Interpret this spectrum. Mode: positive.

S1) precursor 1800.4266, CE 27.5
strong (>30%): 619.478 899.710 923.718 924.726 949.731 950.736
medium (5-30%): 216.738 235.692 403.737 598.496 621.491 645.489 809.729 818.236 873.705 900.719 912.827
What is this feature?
Tentative composition C116H192NaO12+. This ion alone may not settle the call. Much of the strong signal is not assigned to this ion. RT 1161 s.

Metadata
Mass spectrometer: Thermo Q Exactive Orbitrap
Run type: pooled QC
Run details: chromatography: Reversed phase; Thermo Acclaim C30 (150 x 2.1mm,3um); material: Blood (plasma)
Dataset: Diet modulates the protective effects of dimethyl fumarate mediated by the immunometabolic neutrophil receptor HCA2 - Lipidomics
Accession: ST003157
